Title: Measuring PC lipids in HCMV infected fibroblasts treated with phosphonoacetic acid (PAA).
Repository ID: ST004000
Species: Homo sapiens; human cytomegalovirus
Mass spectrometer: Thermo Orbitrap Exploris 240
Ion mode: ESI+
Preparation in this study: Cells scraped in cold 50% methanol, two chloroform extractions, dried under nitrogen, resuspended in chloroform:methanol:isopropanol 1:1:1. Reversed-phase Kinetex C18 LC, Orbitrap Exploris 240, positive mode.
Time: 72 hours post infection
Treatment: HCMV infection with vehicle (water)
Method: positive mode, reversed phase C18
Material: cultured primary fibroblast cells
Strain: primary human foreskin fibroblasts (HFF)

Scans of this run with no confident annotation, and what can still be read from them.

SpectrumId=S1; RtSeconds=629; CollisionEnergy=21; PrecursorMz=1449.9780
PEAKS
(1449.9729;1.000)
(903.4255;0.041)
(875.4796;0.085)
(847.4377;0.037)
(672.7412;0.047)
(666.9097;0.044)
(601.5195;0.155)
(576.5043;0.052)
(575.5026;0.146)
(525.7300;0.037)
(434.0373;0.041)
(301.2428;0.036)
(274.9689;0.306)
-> Tentatively the lipid CL 70:5 (C79H144O17P2, [M+Na]+).

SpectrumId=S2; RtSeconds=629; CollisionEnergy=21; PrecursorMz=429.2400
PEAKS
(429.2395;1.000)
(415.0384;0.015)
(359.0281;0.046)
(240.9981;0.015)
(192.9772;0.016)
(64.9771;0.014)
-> Likely siloxane background ion. This scan alone may not settle the call. Estimated probability 0.93.

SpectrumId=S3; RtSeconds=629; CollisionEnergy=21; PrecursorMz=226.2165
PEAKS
(226.2165;1.000) precursor
(207.8564;0.025)
(154.1590;0.111) C10H20N+ loss of C4H8O
(126.1277;0.063) C8H16N+ loss of C6H12O
(102.1278;0.024) C6H16N+ loss of C8H12O
(100.1120;0.042) C6H14N+ loss of C8H14O
(90.9766;0.030)
(86.0965;0.048) C5H12N+ loss of C9H16O
-> Best ion formula, uncertain: C14H28NO+. Estimated probability 0.84.

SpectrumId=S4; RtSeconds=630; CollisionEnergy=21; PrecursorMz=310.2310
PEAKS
(310.2311;1.000) precursor
(207.1857;0.444) C13H23N2+ loss of C4H9NS
(147.1141;0.016)
(125.1073;0.260) C7H13N2+ loss of C10H19NS
(94.9128;0.017)
(88.8850;0.016)
-> Tentatively N,N'-dicyclohexylthiomorpholine-4-carboximidamide, C1CCC(N=C(NC2CCCCC2)N2CCSCC2)CC1 (C17H31N3S, [M+H]+). This scan alone may not settle the call. Estimated probability 0.52.
Chance of each structure for C17H31N3S [M+H]+: N,N'-dicyclohexylthiomorpholine-4-carboximidamide, C1CCC(N=C(NC2CCCCC2)N2CCSCC2)CC1, p=0.52; something else, p=0.48

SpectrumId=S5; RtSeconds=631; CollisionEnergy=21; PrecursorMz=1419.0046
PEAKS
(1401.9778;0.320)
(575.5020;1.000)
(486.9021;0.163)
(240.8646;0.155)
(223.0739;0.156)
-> Best ion formula, uncertain: C77H146NO17P2+. Much of the strong signal is not assigned to this ion.

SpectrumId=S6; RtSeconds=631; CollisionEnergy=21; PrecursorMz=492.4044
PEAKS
(492.4048;0.076) precursor
(102.1277;1.000)
(85.1012;0.043) C6H13+
-> Best ion formula, uncertain: C30H54NO4+. This scan alone may not settle the call. Estimated probability 0.80.

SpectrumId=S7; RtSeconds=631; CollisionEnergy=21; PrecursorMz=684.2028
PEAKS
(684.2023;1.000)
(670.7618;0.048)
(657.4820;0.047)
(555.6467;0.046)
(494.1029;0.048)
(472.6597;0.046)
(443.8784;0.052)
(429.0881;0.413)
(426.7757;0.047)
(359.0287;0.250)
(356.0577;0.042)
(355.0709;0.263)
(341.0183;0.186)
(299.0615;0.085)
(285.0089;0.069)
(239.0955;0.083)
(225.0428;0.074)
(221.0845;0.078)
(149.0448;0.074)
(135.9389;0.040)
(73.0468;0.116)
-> Likely siloxane background ion. Estimated probability 0.95.

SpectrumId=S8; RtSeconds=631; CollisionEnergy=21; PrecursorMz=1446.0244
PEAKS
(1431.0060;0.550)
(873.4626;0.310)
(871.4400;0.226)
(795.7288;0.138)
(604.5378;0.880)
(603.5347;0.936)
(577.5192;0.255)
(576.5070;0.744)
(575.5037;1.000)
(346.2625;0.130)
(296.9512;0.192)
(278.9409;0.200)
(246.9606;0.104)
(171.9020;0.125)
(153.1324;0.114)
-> Ion formula C79H148NO17P2+; adduct and structure open. What was isolated is the M+1 isotope of that ion.

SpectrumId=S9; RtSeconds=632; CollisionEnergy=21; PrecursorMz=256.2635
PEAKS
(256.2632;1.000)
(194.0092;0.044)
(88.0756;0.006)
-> Ion formula C16H34NO+; adduct and structure open. May be an in-source fragment.

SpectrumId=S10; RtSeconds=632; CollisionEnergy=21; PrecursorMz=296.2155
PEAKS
(296.2155;1.000) precursor
(207.1855;0.438) C13H23N2+ loss of C3H7NS
(125.1073;0.193) C7H13N2+ loss of C9H17NS
(90.9765;0.009)
-> Best ion formula, uncertain: C16H30N3S+. Estimated probability 0.52.

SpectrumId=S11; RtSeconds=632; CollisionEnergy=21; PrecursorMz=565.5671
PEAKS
(565.5663;1.000) precursor
(555.7740;0.025)
(394.3614;0.022)
(327.3365;0.180) C20H43N2O+
(310.3103;0.255) C20H40NO+
(309.3267;0.139) C20H41N2+
(299.3053;0.204) C18H39N2O+
(282.2791;0.222) C18H36NO+
(281.2950;0.138) C18H37N2+
(275.1931;0.018)
(241.0524;0.019)
(225.7708;0.018)
(182.8275;0.021)
(163.0762;0.019)
(68.0215;0.017)
-> [M+H]+ of C36H72N2O2; probably N-[2-(hexadecanoylamino)ethyl]octadecanamide, CCCCCCCCCCCCCCCCCC(=O)NCCNC(=O)CCCCCCCCCCCCCCC or a near isomer. Estimated probability 0.72.
Chance of each structure for C36H72N2O2 [M+H]+: N-[2-(hexadecanoylamino)ethyl]octadecanamide, CCCCCCCCCCCCCCCCCC(=O)NCCNC(=O)CCCCCCCCCCCCCCC, p=0.72; something else, p=0.28

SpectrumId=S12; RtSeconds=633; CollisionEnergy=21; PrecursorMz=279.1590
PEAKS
(279.1586;0.053) precursor
(167.0339;0.377) C8H7O4+ loss of C8H16
(149.0232;1.000) C8H5O3+ loss of C8H18O
(71.0855;0.079) C5H11+
(57.0699;0.067) C4H9+
-> Tentatively MEHP, CCCCC(CC)COC(=O)c1ccccc1C(=O)O (C16H22O4, [M+H]+). Estimated probability 0.67.
Chance of each structure for C16H22O4 [M+H]+: MEHP, CCCCC(CC)COC(=O)c1ccccc1C(=O)O, p=0.67; Octyl hydrogen phthalate, CCCCCCCCOC(=O)c1ccccc1C(=O)O, p=0.04; something else, p=0.29

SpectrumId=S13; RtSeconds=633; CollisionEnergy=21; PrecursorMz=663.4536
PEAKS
(663.4535;1.000) precursor
(608.3933;0.013)
(607.3910;0.458) C38H56O4P+ loss of C4H8
(552.3310;0.019)
(551.3283;0.593) C34H48O4P+ loss of C8H16
(496.2695;0.019)
(495.2657;0.520) C30H40O4P+ loss of C12H24
(439.2036;0.060) C26H32O4P+
-> [M+H]+ of C42H63O4P, probably Tris(2,4-di-tert-butylphenyl)phosphate, CC(C)(C)c1ccc(OP(=O)(Oc2ccc(C(C)(C)C)cc2C(C)(C)C)Oc2ccc(C(C)(C)C)cc2C(C)(C)C)c(C(C)(C)C)c1. Estimated probability 0.81.
Chance of each structure for C42H63O4P [M+H]+: Tris(2,4-di-tert-butylphenyl)phosphate, CC(C)(C)c1ccc(OP(=O)(Oc2ccc(C(C)(C)C)cc2C(C)(C)C)Oc2ccc(C(C)(C)C)cc2C(C)(C)C)c(C(C)(C)C)c1, p=0.81; something else, p=0.19

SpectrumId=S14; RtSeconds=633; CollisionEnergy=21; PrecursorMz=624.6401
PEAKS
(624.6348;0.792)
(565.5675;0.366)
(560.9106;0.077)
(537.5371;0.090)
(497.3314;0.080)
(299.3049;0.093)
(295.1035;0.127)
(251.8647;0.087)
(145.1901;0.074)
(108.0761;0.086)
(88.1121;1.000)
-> Precursor loses C3H9N to 565.5675. Candidate ion formulas, none certain: C39H82N3O2+, score 0.22. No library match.

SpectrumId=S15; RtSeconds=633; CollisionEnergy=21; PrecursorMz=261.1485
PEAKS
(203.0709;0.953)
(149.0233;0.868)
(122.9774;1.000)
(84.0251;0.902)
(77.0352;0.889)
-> Ion formula C16H21O3+; adduct and structure open. Another ion of the same compound would help confirm this.

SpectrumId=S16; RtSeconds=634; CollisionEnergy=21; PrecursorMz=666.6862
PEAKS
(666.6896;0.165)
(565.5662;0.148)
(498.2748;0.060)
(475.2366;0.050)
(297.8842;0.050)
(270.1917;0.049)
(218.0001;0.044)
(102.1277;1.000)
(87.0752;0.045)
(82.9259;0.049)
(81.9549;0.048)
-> Candidate ion formulas, none certain: C42H88N3O2+, score 0.10. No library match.

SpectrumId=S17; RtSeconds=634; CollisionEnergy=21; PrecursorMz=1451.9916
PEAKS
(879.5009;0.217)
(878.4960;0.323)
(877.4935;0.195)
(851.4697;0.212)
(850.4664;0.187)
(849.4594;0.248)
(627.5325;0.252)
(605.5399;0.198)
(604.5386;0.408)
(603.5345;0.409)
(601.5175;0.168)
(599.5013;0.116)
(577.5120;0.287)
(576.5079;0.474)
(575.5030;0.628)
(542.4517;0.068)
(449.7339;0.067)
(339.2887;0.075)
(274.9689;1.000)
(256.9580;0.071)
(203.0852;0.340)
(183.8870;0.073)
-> Best ion formula, uncertain: C79H146NaO17P2+. This scan alone may not settle the call. Much of the strong signal is not assigned to this ion.

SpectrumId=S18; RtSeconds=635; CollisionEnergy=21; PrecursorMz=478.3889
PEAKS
(478.3890;0.067) precursor
(391.2840;0.026)
(225.1316;0.026)
(202.0670;0.027)
(131.0957;0.022)
(88.1121;1.000) C5H14N+
(71.0857;0.049) C5H11+
-> Best ion formula, uncertain: C29H52NO4+. Estimated probability 0.78.

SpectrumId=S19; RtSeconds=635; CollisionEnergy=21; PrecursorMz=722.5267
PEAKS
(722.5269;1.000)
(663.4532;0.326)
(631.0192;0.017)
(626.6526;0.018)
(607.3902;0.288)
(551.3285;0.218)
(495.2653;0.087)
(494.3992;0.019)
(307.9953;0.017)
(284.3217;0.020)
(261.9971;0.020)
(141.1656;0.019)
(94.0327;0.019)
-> Precursor loses C3H9N to 663.4532. Candidate ion formulas, none certain: C45H73NO4P+, score 0.31. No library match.

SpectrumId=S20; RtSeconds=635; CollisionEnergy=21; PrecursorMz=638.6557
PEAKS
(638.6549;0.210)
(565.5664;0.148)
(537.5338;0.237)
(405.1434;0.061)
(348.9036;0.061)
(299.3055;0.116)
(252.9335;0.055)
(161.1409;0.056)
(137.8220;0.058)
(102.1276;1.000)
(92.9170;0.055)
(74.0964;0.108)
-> Candidate ion formulas, none certain: C40H84N3O2+, score 0.60. Under C40H84N3O2+: fragment formulas: 565.5664 C36H73N2O2+, 537.5338 C34H69N2O2+, 299.3055 C18H39N2O+, 102.1276 C6H16N+, 74.0964 C4H12N+. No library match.

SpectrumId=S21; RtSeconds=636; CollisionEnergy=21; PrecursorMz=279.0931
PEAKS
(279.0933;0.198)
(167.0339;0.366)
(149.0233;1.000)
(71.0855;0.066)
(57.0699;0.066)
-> No formula scored well. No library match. The spectrum may be mixed.

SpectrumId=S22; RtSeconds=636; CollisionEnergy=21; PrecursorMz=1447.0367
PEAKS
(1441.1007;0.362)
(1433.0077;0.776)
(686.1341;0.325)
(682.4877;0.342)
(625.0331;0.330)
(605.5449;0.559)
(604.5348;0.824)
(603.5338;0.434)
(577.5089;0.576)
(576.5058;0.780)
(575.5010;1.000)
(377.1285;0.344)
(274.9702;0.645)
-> Ion formula C79H150NO17P2+; adduct and structure open. This scan alone may not settle the call. Much of the strong signal is not assigned to this ion.
